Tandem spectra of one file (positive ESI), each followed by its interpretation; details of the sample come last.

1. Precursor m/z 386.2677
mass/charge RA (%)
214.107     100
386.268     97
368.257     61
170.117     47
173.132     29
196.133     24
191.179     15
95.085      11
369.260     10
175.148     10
Ion C24H36NO3+, likely [M+H]+ of C24H35NO3; structure open. Elutes at 542 s.
Assigned peaks: 95.085: C7H11+; 170.117: C9H16NO2+; 173.132: C13H17+; 175.148: C13H19+; 191.179: C14H23+; 196.133: C11H18NO2+; 368.257: C24H34NO2+ loss of H2O; 386.268: C24H36NO3+ (precursor)

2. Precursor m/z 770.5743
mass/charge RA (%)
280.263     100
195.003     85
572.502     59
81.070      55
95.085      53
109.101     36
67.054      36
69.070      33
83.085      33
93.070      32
Tentatively the lipid HexCer 37:3;O4 (C43H79NO10, [M+H]+). A better scan would help confirm this. Elutes at 543 s.
Assigned peaks: 67.054: C5H7+; 69.070: C5H9+; 81.070: C6H9+; 83.085: C6H11+; 93.070: C7H9+; 95.085: C7H11+; 109.101: C8H13+; 280.263: C18H34NO+; 572.502: C37H66NO3+

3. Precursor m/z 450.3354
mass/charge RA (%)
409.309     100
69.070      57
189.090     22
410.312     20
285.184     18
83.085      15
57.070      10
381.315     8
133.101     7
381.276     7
Tentative composition C30H44NO2+. Another ion of the same compound would help confirm this. Elutes at 543 s.
Assigned peaks: 57.070: C4H9+; 69.070: C5H9+; 83.085: C6H11+; 133.101: C10H13+; 189.090: C12H13O2+; 285.184: C19H25O2+; 381.315: C27H41O+ loss of C3H3NO; 409.309: C28H41O2+ loss of C2H3N

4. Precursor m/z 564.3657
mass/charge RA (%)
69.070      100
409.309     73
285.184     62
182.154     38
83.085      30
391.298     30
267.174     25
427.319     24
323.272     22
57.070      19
Ranked ion formulas (unconfirmed): C35H50NO5+, score 0.59. Assuming C35H50NO5+: peaks explained: 427.319 C28H43O3+, 409.309 C28H41O2+, 391.298 C28H39O+, 323.272 C24H35+, 285.184 C19H25O2+, 267.174 C19H23O+, 182.154 C11H20NO+, 83.085 C6H11+, 69.070 C5H9+, 57.070 C4H9+. Elutes at 543 s.

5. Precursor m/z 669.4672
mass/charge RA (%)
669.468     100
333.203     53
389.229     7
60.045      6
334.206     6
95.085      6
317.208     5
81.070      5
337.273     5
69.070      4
Tentative composition C39H66NaO7+. Elutes at 543 s.
Assigned peaks: 69.070: C5H9+; 81.070: C6H9+; 95.085: C7H11+; 317.208: C18H30NaO3+; 333.203: C18H30NaO4+; 337.273: C21H37O3+; 389.229: C21H34NaO5+; 669.468: C39H66NaO7+ (precursor)

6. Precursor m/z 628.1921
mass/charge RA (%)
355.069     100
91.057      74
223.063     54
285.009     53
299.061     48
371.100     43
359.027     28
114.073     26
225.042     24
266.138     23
Reads as siloxane background ion. Elutes at 543 s.

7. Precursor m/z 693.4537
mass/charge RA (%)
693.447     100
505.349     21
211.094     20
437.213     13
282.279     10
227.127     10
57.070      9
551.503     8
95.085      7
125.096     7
Small ions: 125.096 C8H13O+, 95.085 C7H11+, 57.070 C4H9+. Elutes at 544 s.

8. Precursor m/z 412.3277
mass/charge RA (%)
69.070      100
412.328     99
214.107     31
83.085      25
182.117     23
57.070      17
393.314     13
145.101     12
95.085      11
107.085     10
Tentative composition C28H43O2+. The selected precursor is its M+1 isotope peak. Elutes at 544 s.

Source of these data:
Organism: Alternaria
Mass spectrometer: Q Exactive
Study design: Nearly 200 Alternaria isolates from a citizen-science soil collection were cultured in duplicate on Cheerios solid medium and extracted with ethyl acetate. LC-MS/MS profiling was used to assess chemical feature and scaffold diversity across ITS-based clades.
Extract: ethyl acetate
Time: 3 weeks
Method: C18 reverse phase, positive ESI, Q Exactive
Material: fungal culture extract
Title: Chemical and Genetic Fungal Diversity
